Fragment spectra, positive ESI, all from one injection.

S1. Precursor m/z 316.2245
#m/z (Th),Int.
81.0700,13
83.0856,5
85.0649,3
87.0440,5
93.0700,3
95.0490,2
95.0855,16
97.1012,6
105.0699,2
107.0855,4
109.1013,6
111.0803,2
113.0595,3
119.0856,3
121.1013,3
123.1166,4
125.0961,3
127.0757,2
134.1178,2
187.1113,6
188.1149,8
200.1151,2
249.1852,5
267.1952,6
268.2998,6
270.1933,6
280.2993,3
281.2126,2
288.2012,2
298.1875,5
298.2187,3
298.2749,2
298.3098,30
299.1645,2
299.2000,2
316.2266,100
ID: By mass alone: 134.1178 C6H16NO2+, 127.0757 C7H11O2+, 125.0961 C8H13O+, 123.1166 C9H15+, 121.1013 C9H13+, 119.0856 C9H11+, 113.0595 C6H9O2+, 111.0803 C7H11O+, 109.1013 C8H13+, 107.0855 C8H11+, 105.0699 C8H9+, 97.1012 C7H13+, 95.0855 C7H11+, 95.0490 C6H7O+, 93.0700 C7H9+, 87.0440 C4H7O2+, 85.0649 C5H9O+, 83.0856 C6H11+, 81.0700 C6H9+. No confident formula. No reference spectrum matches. Retention 10.2 min.

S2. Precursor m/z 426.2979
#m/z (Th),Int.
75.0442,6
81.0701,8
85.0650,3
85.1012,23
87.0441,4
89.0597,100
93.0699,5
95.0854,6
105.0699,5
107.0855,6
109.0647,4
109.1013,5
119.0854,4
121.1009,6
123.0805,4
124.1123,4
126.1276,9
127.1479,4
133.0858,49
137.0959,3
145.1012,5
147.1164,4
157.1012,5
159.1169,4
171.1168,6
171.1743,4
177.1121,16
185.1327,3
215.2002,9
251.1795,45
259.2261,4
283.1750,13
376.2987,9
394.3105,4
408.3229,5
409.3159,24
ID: Best ion formula, uncertain: C20H45NO6P+. Class: Glycerophospholipids. Retention 10.0 min.
Peak assignments: m/z 259.2261 C15H31O3+ | m/z 215.2002 C13H27O2+ | m/z 171.1168 C13H15+ | m/z 159.1169 C12H15+ | m/z 157.1012 C12H13+ | m/z 145.1012 C11H13+ | m/z 133.0858 C6H13O3+ | m/z 126.1276 C8H16N+ | m/z 121.1009 C9H13+ | m/z 119.0854 C9H11+ | m/z 109.1013 C8H13+ | m/z 107.0855 C8H11+ | m/z 105.0699 C8H9+ | m/z 95.0854 C7H11+ | m/z 93.0699 C7H9+ | m/z 89.0597 C4H9O2+ | m/z 85.1012 C6H13+ | m/z 81.0701 C6H9+ | m/z 75.0442 C3H7O2+

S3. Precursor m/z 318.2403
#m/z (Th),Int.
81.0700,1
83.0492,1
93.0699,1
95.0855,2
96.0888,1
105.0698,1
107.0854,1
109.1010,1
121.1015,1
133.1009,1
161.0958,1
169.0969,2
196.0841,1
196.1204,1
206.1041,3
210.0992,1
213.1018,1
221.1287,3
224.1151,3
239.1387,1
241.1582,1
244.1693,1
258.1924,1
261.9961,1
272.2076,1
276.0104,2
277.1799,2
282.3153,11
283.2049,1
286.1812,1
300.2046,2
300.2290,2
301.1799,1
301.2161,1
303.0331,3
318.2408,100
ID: The ion is C18H33NNaO2+. Another ion of the same compound would help confirm this. Retention 10.4 min.

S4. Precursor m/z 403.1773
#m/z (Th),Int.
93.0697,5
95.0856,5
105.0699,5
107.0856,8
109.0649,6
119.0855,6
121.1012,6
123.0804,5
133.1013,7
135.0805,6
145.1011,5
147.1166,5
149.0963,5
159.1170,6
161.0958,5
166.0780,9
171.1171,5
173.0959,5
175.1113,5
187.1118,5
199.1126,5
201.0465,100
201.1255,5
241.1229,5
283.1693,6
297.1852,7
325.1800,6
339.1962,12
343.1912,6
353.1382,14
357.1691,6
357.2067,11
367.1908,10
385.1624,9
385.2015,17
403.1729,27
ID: By mass alone: 171.1171 C13H15+, 159.1170 C12H15+, 145.1011 C11H13+, 135.0805 C9H11O+, 133.1013 C10H13+, 123.0804 C8H11O+, 121.1012 C9H13+, 119.0855 C9H11+, 109.0649 C7H9O+, 107.0856 C8H11+, 105.0699 C8H9+, 95.0856 C7H11+. No confident formula. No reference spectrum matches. Retention 8.2 min.

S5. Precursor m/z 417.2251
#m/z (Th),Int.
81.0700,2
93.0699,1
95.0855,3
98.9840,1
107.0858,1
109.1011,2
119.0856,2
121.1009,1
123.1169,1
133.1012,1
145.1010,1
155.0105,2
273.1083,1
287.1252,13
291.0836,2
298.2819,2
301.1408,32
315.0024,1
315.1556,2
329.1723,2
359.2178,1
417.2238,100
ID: Best ion formula, uncertain: C22H34NaO6+. Retention 10.6 min.
Peak assignments: m/z 417.2238 C22H34NaO6+ (precursor) | m/z 329.1723 C18H26NaO4+ (loss of C4H8O2) | m/z 315.1556 C17H24NaO4+ | m/z 301.1408 C16H22NaO4+ | m/z 291.0836 C13H16NaO6+ | m/z 287.1252 C15H20NaO4+ | m/z 133.1012 C10H13+ | m/z 123.1169 C9H15+ | m/z 119.0856 C9H11+ | m/z 109.1011 C8H13+ | m/z 107.0858 C8H11+ | m/z 95.0855 C7H11+ | m/z 93.0699 C7H9+ | m/z 81.0700 C6H9+

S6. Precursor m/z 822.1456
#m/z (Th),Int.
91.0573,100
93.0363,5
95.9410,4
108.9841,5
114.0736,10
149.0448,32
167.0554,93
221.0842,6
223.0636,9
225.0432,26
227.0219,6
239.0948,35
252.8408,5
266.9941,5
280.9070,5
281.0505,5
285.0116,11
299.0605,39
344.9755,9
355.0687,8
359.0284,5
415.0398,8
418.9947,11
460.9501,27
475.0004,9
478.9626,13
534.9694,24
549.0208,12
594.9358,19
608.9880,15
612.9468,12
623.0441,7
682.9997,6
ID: Likely siloxane background ion. A better scan would help confirm this. Retention 13.0 min.

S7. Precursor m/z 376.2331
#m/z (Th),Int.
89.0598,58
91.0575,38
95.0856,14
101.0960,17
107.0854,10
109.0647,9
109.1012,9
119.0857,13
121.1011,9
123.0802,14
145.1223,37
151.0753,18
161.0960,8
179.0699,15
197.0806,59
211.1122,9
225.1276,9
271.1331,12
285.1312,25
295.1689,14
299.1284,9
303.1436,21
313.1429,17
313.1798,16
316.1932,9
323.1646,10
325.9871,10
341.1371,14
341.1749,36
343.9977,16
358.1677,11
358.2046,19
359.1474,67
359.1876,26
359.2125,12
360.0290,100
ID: The ion is C18H34NO7+. A better scan would help confirm this. Much of the strong signal is not assigned to this ion. Retention 8.4 min.

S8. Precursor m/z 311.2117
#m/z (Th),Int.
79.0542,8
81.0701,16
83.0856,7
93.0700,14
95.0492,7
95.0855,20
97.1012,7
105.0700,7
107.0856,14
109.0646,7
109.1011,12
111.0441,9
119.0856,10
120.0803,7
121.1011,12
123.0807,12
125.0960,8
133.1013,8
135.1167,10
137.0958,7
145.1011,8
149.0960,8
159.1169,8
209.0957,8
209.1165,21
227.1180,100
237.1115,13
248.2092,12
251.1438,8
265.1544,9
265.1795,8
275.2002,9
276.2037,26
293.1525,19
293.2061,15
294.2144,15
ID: The ion is C20H27N2O+. Class: Organonitrogen compounds. A better scan would help confirm this. Retention 9.8 min.
Peak assignments: m/z 251.1438 C18H19O+ (loss of C2H8N2) | m/z 227.1180 C14H15N2O+ (loss of C6H12) | m/z 209.0957 C15H13O+ | m/z 159.1169 C12H15+ | m/z 149.0960 C10H13O+ | m/z 145.1011 C11H13+ | m/z 137.0958 C9H13O+ | m/z 135.1167 C10H15+ | m/z 133.1013 C10H13+ | m/z 125.0960 C8H13O+ | m/z 123.0807 C8H11O+ | m/z 121.1011 C9H13+ | m/z 120.0803 C8H10N+ | m/z 119.0856 C9H11+ | m/z 109.1011 C8H13+ | m/z 109.0646 C7H9O+ | m/z 107.0856 C8H11+ | m/z 105.0700 C8H9+ | m/z 97.1012 C7H13+ | m/z 95.0855 C7H11+ | m/z 95.0492 C6H7O+ | m/z 93.0700 C7H9+ | m/z 83.0856 C6H11+ | m/z 81.0701 C6H9+ | m/z 79.0542 C6H7+

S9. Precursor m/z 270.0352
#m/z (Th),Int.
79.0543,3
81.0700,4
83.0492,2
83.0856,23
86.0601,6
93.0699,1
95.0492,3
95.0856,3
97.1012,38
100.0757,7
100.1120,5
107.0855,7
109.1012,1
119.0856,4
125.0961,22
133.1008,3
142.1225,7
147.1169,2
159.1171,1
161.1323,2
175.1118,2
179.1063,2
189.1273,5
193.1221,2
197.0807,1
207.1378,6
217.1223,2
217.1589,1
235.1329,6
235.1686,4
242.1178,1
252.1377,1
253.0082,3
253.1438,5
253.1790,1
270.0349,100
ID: Tentative formulas, best first: C12H13ClNO2S+ 0.78. If right, neutral C12H12ClNO2S, [M+H]+. If C12H13ClNO2S+: main product ions: 253.0082 C12H10ClO2S+, 133.1008 C10H13+, 119.0856 C9H11+, 107.0855 C8H11+, 100.0757 C5H10NO+, 95.0856 C7H11+, 95.0492 C6H7O+, 86.0601 C4H8NO+, 83.0856 C6H11+, 81.0700 C6H9+, 79.0543 C6H7+. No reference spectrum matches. Retention 7.7 min.

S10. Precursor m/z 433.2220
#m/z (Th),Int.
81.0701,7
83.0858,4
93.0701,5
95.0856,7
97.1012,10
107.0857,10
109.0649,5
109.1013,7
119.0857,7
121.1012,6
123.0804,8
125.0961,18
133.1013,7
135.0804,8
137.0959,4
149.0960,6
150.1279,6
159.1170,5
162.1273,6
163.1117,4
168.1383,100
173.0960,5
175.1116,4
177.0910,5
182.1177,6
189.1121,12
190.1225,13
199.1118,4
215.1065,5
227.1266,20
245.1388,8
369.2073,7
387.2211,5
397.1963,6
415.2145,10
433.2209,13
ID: The ion is C24H33O7+. A better scan would help confirm this. Retention 8.0 min.

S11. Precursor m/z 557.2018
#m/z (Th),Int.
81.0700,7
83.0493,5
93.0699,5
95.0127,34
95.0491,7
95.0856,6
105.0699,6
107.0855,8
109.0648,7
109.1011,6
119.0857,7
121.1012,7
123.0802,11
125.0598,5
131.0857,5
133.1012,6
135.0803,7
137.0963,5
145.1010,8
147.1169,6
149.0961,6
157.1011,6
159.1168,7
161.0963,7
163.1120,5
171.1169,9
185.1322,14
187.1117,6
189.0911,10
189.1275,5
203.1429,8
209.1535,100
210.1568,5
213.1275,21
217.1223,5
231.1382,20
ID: Best ion formula, uncertain: C29H33O11+. Retention 9.7 min.
Peak assignments: m/z 231.1382 C15H19O2+ | m/z 217.1223 C14H17O2+ | m/z 213.1275 C15H17O+ | m/z 209.1535 C13H21O2+ | m/z 203.1429 C14H19O+ | m/z 189.1275 C13H17O+ | m/z 189.0911 C12H13O2+ | m/z 187.1117 C13H15O+ | m/z 185.1322 C14H17+ | m/z 171.1169 C13H15+ | m/z 163.1120 C11H15O+ | m/z 161.0963 C11H13O+ | m/z 159.1168 C12H15+ | m/z 157.1011 C12H13+ | m/z 149.0961 C10H13O+ | m/z 147.1169 C11H15+ | m/z 145.1010 C11H13+ | m/z 137.0963 C9H13O+ | m/z 135.0803 C9H11O+ | m/z 133.1012 C10H13+ | m/z 131.0857 C10H11+ | m/z 125.0598 C7H9O2+ | m/z 123.0802 C8H11O+ | m/z 121.1012 C9H13+ | m/z 119.0857 C9H11+ | m/z 109.1011 C8H13+ | m/z 109.0648 C7H9O+ | m/z 107.0855 C8H11+ | m/z 105.0699 C8H9+ | m/z 95.0856 C7H11+ | m/z 95.0491 C6H7O+ | m/z 95.0127 C5H3O2+ | m/z 93.0699 C7H9+ | m/z 83.0493 C5H7O+ | m/z 81.0700 C6H9+

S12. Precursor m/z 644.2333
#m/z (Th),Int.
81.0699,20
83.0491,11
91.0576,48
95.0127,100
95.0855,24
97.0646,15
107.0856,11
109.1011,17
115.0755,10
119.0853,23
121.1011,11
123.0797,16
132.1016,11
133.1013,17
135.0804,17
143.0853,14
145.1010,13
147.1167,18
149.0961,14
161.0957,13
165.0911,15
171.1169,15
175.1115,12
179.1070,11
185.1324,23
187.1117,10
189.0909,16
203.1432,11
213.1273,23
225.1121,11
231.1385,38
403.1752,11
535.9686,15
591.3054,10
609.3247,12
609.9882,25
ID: By mass alone: 171.1169 C13H15+, 165.0911 C10H13O2+, 161.0957 C11H13O+, 149.0961 C10H13O+, 147.1167 C11H15+, 145.1010 C11H13+, 143.0853 C11H11+, 135.0804 C9H11O+, 133.1013 C10H13+, 132.1016 C6H14NO2+, 121.1011 C9H13+, 119.0853 C9H11+, 115.0755 C6H11O2+, 109.1011 C8H13+, 107.0856 C8H11+, 97.0646 C6H9O+, 95.0855 C7H11+, 95.0127 C5H3O2+, 83.0491 C5H7O+, 81.0699 C6H9+. No confident formula. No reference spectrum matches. Retention 10.2 min.

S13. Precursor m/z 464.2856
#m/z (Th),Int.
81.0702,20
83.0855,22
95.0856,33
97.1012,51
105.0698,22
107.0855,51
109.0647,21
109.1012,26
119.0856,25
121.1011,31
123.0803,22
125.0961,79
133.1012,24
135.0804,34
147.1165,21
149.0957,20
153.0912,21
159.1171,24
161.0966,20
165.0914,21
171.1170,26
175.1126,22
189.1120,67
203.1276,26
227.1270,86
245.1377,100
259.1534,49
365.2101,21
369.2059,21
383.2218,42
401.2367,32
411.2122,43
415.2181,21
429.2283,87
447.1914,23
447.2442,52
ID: Best ion formula, uncertain: C22H42NO9+. This spectrum alone may not be enough to confirm it. Retention 9.3 min.
Peak assignments: m/z 259.1534 C13H23O5+ | m/z 245.1377 C12H21O5+ | m/z 227.1270 C12H19O4+ | m/z 203.1276 C10H19O4+ | m/z 189.1120 C9H17O4+ | m/z 175.1126 C12H15O+ | m/z 171.1170 C13H15+ | m/z 165.0914 C10H13O2+ | m/z 161.0966 C11H13O+ | m/z 159.1171 C12H15+ | m/z 153.0912 C9H13O2+ | m/z 149.0957 C10H13O+ | m/z 147.1165 C11H15+ | m/z 135.0804 C9H11O+ | m/z 133.1012 C10H13+ | m/z 125.0961 C8H13O+ | m/z 123.0803 C8H11O+ | m/z 121.1011 C9H13+ | m/z 119.0856 C9H11+ | m/z 109.1012 C8H13+ | m/z 109.0647 C7H9O+ | m/z 107.0855 C8H11+ | m/z 105.0698 C8H9+ | m/z 97.1012 C7H13+ | m/z 95.0856 C7H11+ | m/z 83.0855 C6H11+ | m/z 81.0702 C6H9+

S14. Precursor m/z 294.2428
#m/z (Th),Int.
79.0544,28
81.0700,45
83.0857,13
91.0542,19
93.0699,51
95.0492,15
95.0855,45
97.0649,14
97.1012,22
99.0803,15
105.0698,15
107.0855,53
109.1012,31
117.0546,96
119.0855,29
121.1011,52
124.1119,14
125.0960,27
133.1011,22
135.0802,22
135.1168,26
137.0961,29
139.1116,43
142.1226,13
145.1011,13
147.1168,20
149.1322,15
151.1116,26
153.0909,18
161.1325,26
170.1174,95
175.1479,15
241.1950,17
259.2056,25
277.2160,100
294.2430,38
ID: A weak lead: FA 18:3;O amide, C18H31NO2, [M+H]+. Retention 8.5 min.
Peak assignments: m/z 294.2430 C18H32NO2+ (precursor) | m/z 277.2160 C18H29O2+ (loss of NH3) | m/z 259.2056 C18H27O+ (loss of H2O + NH3) | m/z 241.1950 C18H25+ (loss of 2 H2O + NH3) | m/z 175.1479 C13H19+ | m/z 170.1174 C9H16NO2+ | m/z 161.1325 C12H17+ | m/z 153.0909 C9H13O2+ | m/z 151.1116 C10H15O+ | m/z 149.1322 C11H17+ | m/z 147.1168 C11H15+ | m/z 145.1011 C11H13+ | m/z 142.1226 C8H16NO+ | m/z 139.1116 C9H15O+ | m/z 137.0961 C9H13O+ | m/z 135.1168 C10H15+ | m/z 135.0802 C9H11O+ | m/z 133.1011 C10H13+ | m/z 125.0960 C8H13O+ | m/z 124.1119 C8H14N+ | m/z 121.1011 C9H13+ | m/z 119.0855 C9H11+ | m/z 109.1012 C8H13+ | m/z 107.0855 C8H11+ | m/z 105.0698 C8H9+ | m/z 99.0803 C6H11O+ | m/z 97.1012 C7H13+ | m/z 97.0649 C6H9O+ | m/z 95.0855 C7H11+ | m/z 95.0492 C6H7O+ | m/z 93.0699 C7H9+ | m/z 91.0542 C7H7+ | m/z 83.0857 C6H11+ | m/z 81.0700 C6H9+ | m/z 79.0544 C6H7+

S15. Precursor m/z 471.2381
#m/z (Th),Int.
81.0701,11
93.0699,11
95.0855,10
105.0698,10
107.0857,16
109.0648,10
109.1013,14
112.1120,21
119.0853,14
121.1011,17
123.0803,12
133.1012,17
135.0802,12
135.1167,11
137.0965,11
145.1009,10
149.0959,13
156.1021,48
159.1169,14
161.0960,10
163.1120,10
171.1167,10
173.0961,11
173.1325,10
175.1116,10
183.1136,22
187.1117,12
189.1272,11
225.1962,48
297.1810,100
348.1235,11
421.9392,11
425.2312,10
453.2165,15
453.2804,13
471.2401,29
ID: Best ion formula, uncertain: C27H35O7+. A better scan would help confirm this. Retention 9.0 min.

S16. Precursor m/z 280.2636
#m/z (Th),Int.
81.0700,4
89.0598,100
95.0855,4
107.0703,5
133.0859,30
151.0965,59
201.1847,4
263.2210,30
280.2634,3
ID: The ion is C18H34NO+. Another ion of the same compound would help confirm this. Much of the strong signal is not assigned to this ion. Retention 9.5 min.

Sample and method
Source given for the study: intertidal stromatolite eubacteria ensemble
Mass spectrometer: Q Exactive
Preparation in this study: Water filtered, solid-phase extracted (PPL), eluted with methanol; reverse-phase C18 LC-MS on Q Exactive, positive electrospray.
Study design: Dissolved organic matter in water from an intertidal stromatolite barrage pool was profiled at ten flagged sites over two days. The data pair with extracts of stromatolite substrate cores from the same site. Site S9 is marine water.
This injection: material: pool water (dissolved organic matter); setting: stromatolite barrage pool; site: S1; method: C18 reverse phase, positive ESI, Q Exactive
Study: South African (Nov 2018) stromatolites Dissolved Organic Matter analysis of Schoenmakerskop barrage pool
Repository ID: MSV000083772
